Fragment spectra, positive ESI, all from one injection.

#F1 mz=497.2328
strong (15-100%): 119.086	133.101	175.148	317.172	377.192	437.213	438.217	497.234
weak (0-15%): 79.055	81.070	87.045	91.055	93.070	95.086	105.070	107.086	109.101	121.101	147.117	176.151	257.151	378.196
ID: Best ion formula, uncertain: C23H38NaO10+. Another ion of the same compound would help confirm this. Elutes at 296 s.
Peak assignments: 497.234 = precursor; 317.172 = C17H26NaO4+; 257.151 = C15H22NaO2+; 175.148 = C13H19+; 147.117 = C11H15+; 121.101 = C9H13+; 119.086 = C9H11+; 109.101 = C8H13+; 107.086 = C8H11+; 105.070 = C8H9+; 95.086 = C7H11+; 93.070 = C7H9+; 91.055 = C7H7+; 87.045 = C4H7O2+; 81.070 = C6H9+; 79.055 = C6H7+

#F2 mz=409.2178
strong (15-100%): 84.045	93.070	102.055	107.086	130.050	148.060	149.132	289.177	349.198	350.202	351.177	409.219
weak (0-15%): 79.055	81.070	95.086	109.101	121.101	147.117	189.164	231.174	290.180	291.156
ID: Best ion formula, uncertain: C20H34NaO7+. A better scan would help confirm this. Elutes at 296 s.
Peak assignments: 409.219 = precursor; 351.177 = C17H28NaO6+ (C3H6O lost); 349.198 = C18H30NaO5+ (C2H4O2 lost); 291.156 = C15H24NaO4+; 289.177 = C16H26NaO3+; 231.174 = C16H23O+; 189.164 = C14H21+; 149.132 = C11H17+; 147.117 = C11H15+; 121.101 = C9H13+; 109.101 = C8H13+; 107.086 = C8H11+; 95.086 = C7H11+; 93.070 = C7H9+; 81.070 = C6H9+; 79.055 = C6H7+

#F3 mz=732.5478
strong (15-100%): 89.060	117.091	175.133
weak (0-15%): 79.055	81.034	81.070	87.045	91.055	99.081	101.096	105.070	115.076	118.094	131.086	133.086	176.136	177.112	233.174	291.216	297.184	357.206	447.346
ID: Tentatively PPG (12), CC(O)COC(C)COC(C)COC(C)COC(C)COC(C)COC(C)COC(C)COC(C)COC(C)COC(C)COC(C)CO (C36H74O13, [M+NH4]+). Likely class: Organooxygen compounds. Elutes at 296 s.
Ranked candidates for C36H74O13 [M+NH4]+: PPG (12), CC(O)COC(C)COC(C)COC(C)COC(C)COC(C)COC(C)COC(C)COC(C)COC(C)COC(C)COC(C)CO: 67%; OCCCOCCCOCCCOCCCOCCCOCCCOCCCOCCCOCCCOCCCOCCCOCCCO: 5%; not listed: 28%
Peak assignments: 357.206 = C22H29O4+; 297.184 = C20H25O2+; 233.174 = C12H25O4+; 175.133 = C9H19O3+; 131.086 = C10H11+; 117.091 = C6H13O2+; 115.076 = C6H11O2+; 99.081 = C6H11O+; 91.055 = C7H7+; 89.060 = C4H9O2+; 87.045 = C4H7O2+; 81.070 = C6H9+; 81.034 = C5H5O+; 79.055 = C6H7+

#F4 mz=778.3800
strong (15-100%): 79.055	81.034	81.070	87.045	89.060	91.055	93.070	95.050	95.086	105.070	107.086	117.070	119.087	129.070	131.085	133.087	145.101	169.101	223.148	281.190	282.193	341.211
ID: Best ion formula, uncertain: C36H60NO17+. Elutes at 297 s.
Peak assignments: 341.211 = C22H29O3+; 281.190 = C20H25O+; 223.148 = C17H19+; 169.101 = C13H13+; 145.101 = C11H13+; 131.085 = C10H11+; 129.070 = C10H9+; 117.070 = C9H9+; 107.086 = C8H11+; 105.070 = C8H9+; 95.086 = C7H11+; 95.050 = C6H7O+; 93.070 = C7H9+; 91.055 = C7H7+; 89.060 = C4H9O2+; 87.045 = C4H7O2+; 81.070 = C6H9+; 81.034 = C5H5O+; 79.055 = C6H7+

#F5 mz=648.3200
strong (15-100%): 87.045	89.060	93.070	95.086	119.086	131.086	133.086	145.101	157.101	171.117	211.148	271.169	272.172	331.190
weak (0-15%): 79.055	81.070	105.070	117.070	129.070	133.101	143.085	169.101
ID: Best ion formula, uncertain: C30H50NO14+. Elutes at 297 s.
Peak assignments: 331.190 = C20H27O4+; 271.169 = C18H23O2+; 211.148 = C16H19+; 171.117 = C13H15+; 169.101 = C13H13+; 157.101 = C12H13+; 145.101 = C11H13+; 143.085 = C11H11+; 131.086 = C10H11+; 129.070 = C10H9+; 119.086 = C9H11+; 117.070 = C9H9+; 105.070 = C8H9+; 95.086 = C7H11+; 93.070 = C7H9+; 89.060 = C4H9O2+; 87.045 = C4H7O2+; 81.070 = C6H9+; 79.055 = C6H7+

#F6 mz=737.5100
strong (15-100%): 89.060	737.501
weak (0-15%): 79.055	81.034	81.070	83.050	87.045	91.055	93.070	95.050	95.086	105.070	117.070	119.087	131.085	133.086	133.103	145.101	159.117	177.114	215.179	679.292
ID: Small ions: 159.117 C12H15+, 145.101 C11H13+, 131.085 C10H11+, 117.070 C9H9+, 105.070 C8H9+, 95.086 C7H11+, 95.050 C6H7O+, 93.070 C7H9+, 91.055 C7H7+, 89.060 C4H9O2+, 87.045 C4H7O2+, 83.050 C5H7O+, 81.070 C6H9+, 81.034 C5H5O+, 79.055 C6H7+. No confident formula. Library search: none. Elutes at 298 s.

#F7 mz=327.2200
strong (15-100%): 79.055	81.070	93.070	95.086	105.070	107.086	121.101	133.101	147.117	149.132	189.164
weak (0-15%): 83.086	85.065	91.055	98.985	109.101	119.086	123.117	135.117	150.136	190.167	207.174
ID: Small ions: 149.132 C11H17+, 147.117 C11H15+, 135.117 C10H15+, 123.117 C9H15+, 121.101 C9H13+, 119.086 C9H11+, 109.101 C8H13+, 107.086 C8H11+, 105.070 C8H9+, 95.086 C7H11+, 93.070 C7H9+, 91.055 C7H7+, 85.065 C5H9O+, 83.086 C6H11+, 81.070 C6H9+, 79.055 C6H7+. No confident formula. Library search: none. Elutes at 298 s.

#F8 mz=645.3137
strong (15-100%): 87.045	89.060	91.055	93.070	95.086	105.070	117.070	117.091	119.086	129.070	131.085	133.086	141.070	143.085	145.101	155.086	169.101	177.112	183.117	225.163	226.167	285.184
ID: Best ion formula, uncertain: C31H49O14+. Elutes at 299 s.
Peak assignments: 285.184 = C19H25O2+; 225.163 = C17H21+; 183.117 = C14H15+; 169.101 = C13H13+; 155.086 = C12H11+; 145.101 = C11H13+; 143.085 = C11H11+; 141.070 = C11H9+; 131.085 = C10H11+; 129.070 = C10H9+; 119.086 = C9H11+; 117.091 = C6H13O2+; 117.070 = C9H9+; 105.070 = C8H9+; 95.086 = C7H11+; 93.070 = C7H9+; 91.055 = C7H7+; 89.060 = C4H9O2+; 87.045 = C4H7O2+

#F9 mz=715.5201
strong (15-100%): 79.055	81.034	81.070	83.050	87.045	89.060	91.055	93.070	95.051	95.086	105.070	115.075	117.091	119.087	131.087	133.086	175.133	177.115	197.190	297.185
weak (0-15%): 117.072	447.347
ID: Best ion formula, uncertain: C36H75O13+. Elutes at 299 s.
Peak assignments: 297.185 = C20H25O2+; 197.190 = C13H25O+; 175.133 = C9H19O3+; 117.091 = C6H13O2+; 115.075 = C6H11O2+; 105.070 = C8H9+; 95.086 = C7H11+; 93.070 = C7H9+; 91.055 = C7H7+; 89.060 = C4H9O2+; 87.045 = C4H7O2+; 81.070 = C6H9+; 81.034 = C5H5O+; 79.055 = C6H7+

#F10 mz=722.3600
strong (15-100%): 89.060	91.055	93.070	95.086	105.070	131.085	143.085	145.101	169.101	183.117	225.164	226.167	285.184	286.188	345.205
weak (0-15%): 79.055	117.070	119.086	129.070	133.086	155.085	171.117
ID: Small ions: 171.117 C13H15+, 169.101 C13H13+, 155.085 C12H11+, 145.101 C11H13+, 143.085 C11H11+, 131.085 C10H11+, 129.070 C10H9+, 119.086 C9H11+, 117.070 C9H9+, 105.070 C8H9+, 95.086 C7H11+, 93.070 C7H9+, 91.055 C7H7+, 89.060 C4H9O2+, 79.055 C6H7+. No confident formula. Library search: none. Elutes at 299 s.

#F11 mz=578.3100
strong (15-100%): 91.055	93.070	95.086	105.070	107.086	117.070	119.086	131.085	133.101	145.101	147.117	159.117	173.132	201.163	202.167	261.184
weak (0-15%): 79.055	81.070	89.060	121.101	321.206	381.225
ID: Formula candidates: C27H49NO10P+ (score 0.53, explains 95%); C34H44NO7+ (score 0.16, explains 95%). The first would be C27H48NO10P as [M+H]+. Assuming C27H49NO10P+: assigned ions: 321.206 C19H29O4+, 261.184 C17H25O2+, 201.163 C15H21+, 173.132 C13H17+, 159.117 C12H15+, 147.117 C11H15+, 145.101 C11H13+, 131.085 C10H11+, 121.101 C9H13+, 119.086 C9H11+, 117.070 C9H9+, 107.086 C8H11+, 105.070 C8H9+, 95.086 C7H11+, 93.070 C7H9+, 91.055 C7H7+, 89.060 C4H9O2+, 81.070 C6H9+, 79.055 C6H7+. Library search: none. Elutes at 299 s.

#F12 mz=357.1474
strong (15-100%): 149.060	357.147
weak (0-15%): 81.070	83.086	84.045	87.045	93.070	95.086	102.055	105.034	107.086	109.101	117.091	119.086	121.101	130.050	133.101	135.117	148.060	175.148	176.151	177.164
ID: Small ions: 135.117 C10H15+, 130.050 C5H8NO3+, 121.101 C9H13+, 119.086 C9H11+, 109.101 C8H13+, 107.086 C8H11+, 102.055 C4H8NO2+, 95.086 C7H11+, 93.070 C7H9+, 87.045 C4H7O2+, 84.045 C4H6NO+, 81.070 C6H9+. Formula candidates: C16H25N2O5S+ (score 0.47, explains 97%). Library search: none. Elutes at 299 s.

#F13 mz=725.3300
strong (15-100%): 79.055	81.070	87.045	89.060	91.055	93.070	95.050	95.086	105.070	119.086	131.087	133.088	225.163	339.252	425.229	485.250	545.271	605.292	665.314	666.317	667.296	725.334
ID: Best ion formula, uncertain: C43H49O10+. Elutes at 300 s.
Peak assignments: 725.334 = precursor; 665.314 = C41H45O8+ (C2H4O2 lost); 605.292 = C39H41O6+; 545.271 = C37H37O4+; 485.250 = C35H33O2+; 425.229 = C33H29+; 339.252 = C20H35O4+; 225.163 = C17H21+; 119.086 = C9H11+; 105.070 = C8H9+; 95.086 = C7H11+; 95.050 = C6H7O+; 93.070 = C7H9+; 91.055 = C7H7+; 87.045 = C4H7O2+; 81.070 = C6H9+; 79.055 = C6H7+

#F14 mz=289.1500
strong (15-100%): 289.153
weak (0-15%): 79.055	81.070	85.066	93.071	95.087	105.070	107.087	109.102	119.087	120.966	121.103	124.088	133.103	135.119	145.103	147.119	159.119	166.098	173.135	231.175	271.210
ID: Small ions: 166.098 C8H12N3O+, 81.070 C6H9+. No confident formula. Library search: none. Elutes at 300 s.

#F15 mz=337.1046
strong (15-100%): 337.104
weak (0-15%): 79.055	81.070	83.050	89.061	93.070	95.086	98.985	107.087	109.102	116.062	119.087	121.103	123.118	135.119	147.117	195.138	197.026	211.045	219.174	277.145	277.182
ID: Best ion formula, uncertain: C18H18NaO5+. Elutes at 300 s.

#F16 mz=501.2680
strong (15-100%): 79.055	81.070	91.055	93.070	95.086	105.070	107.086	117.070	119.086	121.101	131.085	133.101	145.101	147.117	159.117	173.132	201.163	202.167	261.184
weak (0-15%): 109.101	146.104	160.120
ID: Best ion formula, uncertain: C25H41O10+. Elutes at 300 s.
Peak assignments: 261.184 = C17H25O2+; 201.163 = C15H21+; 173.132 = C13H17+; 159.117 = C12H15+; 147.117 = C11H15+; 145.101 = C11H13+; 131.085 = C10H11+; 121.101 = C9H13+; 119.086 = C9H11+; 117.070 = C9H9+; 109.101 = C8H13+; 107.086 = C8H11+; 105.070 = C8H9+; 95.086 = C7H11+; 93.070 = C7H9+; 91.055 = C7H7+; 81.070 = C6H9+; 79.055 = C6H7+

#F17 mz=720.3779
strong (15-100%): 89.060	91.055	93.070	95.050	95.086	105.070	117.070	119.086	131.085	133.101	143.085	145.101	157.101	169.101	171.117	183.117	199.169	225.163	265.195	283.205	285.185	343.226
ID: Small ions: 171.117 C13H15+, 169.101 C13H13+, 157.101 C12H13+, 145.101 C11H13+, 143.085 C11H11+, 131.085 C10H11+, 119.086 C9H11+, 117.070 C9H9+, 105.070 C8H9+, 95.086 C7H11+, 95.050 C6H7O+, 93.070 C7H9+, 91.055 C7H7+, 89.060 C4H9O2+. Formula candidates: C34H58NO15+ (score 0.29, explains 100%). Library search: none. Elutes at 301 s.

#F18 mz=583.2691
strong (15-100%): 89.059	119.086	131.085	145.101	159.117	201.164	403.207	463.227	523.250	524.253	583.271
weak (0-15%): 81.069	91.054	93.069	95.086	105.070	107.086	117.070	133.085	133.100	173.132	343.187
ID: Best ion formula, uncertain: C27H44NaO12+. Another ion of the same compound would help confirm this. Elutes at 301 s.
Peak assignments: 583.271 = precursor; 343.187 = C19H28NaO4+; 201.164 = C15H21+; 173.132 = C13H17+; 159.117 = C12H15+; 145.101 = C11H13+; 131.085 = C10H11+; 119.086 = C9H11+; 117.070 = C9H9+; 107.086 = C8H11+; 105.070 = C8H9+; 95.086 = C7H11+; 93.069 = C7H9+; 91.054 = C7H7+; 89.059 = C4H9O2+; 81.069 = C6H9+

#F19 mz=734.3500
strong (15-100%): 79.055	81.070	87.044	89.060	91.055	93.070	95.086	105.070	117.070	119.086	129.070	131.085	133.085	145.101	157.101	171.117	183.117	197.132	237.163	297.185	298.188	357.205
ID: Small ions: 171.117 C13H15+, 157.101 C12H13+, 145.101 C11H13+, 131.085 C10H11+, 129.070 C10H9+, 119.086 C9H11+, 117.070 C9H9+, 105.070 C8H9+, 95.086 C7H11+, 93.070 C7H9+, 91.055 C7H7+, 89.060 C4H9O2+, 87.044 C4H7O2+, 81.070 C6H9+, 79.055 C6H7+. Formula candidates: C36H52N3O13+ (score 0.12, explains 100%). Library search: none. Elutes at 301 s.

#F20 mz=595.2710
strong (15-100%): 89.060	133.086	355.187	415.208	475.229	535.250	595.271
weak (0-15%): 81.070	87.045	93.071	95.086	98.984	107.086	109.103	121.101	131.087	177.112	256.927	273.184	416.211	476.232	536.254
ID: Ion C28H44NaO12+, likely [M+Na]+ of C28H44O12; structure open. Another ion of the same compound would help confirm this. Elutes at 302 s.
Peak assignments: 595.271 = precursor; 535.250 = C26H40NaO10+ (C2H4O2 lost); 355.187 = C20H28NaO4+; 121.101 = C9H13+; 107.086 = C8H11+; 95.086 = C7H11+; 89.060 = C4H9O2+; 87.045 = C4H7O2+; 81.070 = C6H9+

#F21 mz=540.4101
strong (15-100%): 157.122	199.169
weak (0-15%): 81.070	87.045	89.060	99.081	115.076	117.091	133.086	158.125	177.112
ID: Best ion formula, uncertain: C27H58NO9+. Elutes at 302 s.
Ranked candidates for C27H54O9 [M+NH4]+: CCCCCCCCCC(=O)OCCOCCOCCOCCOCCOCCOCCOC(C)C: 33%; not listed: 67%
Peak assignments: 199.169 = C12H23O2+; 157.122 = C9H17O2+; 115.076 = C6H11O2+; 99.081 = C6H11O+; 89.060 = C4H9O2+

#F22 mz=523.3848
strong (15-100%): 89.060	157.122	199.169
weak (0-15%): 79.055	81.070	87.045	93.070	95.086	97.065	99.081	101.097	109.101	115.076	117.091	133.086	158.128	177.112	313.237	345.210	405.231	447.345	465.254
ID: Formula candidates: C27H55O9+ (score 0.72, explains 79%). The first would be C27H54O9 as [M+H]+. Assuming C27H55O9+: assigned ions: 199.169 C12H23O2+, 157.122 C9H17O2+, 117.091 C6H13O2+, 115.076 C6H11O2+, 99.081 C6H11O+, 95.086 C7H11+, 89.060 C4H9O2+, 87.045 C4H7O2+, 81.070 C6H9+. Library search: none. Elutes at 302 s.

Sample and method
Organism or sample type: Homo sapiens
MS platform: Q Exactive
Study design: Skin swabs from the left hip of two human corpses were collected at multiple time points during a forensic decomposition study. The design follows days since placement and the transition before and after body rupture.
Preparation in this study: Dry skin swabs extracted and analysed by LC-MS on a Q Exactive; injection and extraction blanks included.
Time: 4 days since placement
Clinical group: pre rupture
Material: skin swab, left hip (dry swab)
Study: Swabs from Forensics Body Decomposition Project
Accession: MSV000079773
